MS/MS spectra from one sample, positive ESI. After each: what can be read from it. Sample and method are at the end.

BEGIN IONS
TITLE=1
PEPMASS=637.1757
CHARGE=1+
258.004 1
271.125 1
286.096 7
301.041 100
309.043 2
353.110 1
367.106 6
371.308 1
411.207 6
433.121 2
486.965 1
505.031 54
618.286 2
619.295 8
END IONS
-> Best ion formula, uncertain: C29H33O16+. This scan alone may not settle the call. The spectrum may be mixed. It comes off at 52.7 min. Energy setting: 35.
Structure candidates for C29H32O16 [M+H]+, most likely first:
COc1ccc(-c2cc(=O)c3c(O)cc(OC4OC(COC(C)=O)C(O)C(O)C4OC4OCC(O)(CO)C4O)cc3o2)cc1O 11%
COc1cc(-c2cc(=O)c3c(O)cc(OC4OC(COC(C)=O)C(O)C(O)C4OC4OCC(O)(CO)C4O)cc3o2)ccc1O 9%
COc1ccc(-c2cc(=O)c3c(OC4OCC(O)(CO)C4O)cc(OC4OC(COC(C)=O)C(O)C(O)C4O)cc3o2)cc1O 4%
not listed 76%
Peak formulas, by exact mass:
m/z 301.041 C8H13O12+

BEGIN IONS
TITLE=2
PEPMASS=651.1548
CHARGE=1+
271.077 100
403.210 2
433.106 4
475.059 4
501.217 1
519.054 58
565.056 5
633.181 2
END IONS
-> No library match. Candidate ion formulas, none certain: C23H32N4O16P+ (91% of fragment height). It comes off at 52.8 min. Energy setting: 35.

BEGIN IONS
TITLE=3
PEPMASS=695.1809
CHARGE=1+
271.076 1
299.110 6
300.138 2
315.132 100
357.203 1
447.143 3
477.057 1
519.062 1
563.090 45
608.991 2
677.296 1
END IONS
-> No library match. Candidate ion formulas, none certain: C25H36N4O17P+ (91% of fragment height). It comes off at 52.9 min. Energy setting: 35.

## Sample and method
Listed for the study as a whole: Petroselinum crispum, blank sample
MS platform: LTQ-FT (Thermo Fisher Scientific)
Sample: tissue: shoot; organism: Petroselinum crispum; treatment: greenhouse grown, 15N labeled; cultivar: Paramount
Study: LC-MS analysis of parsley
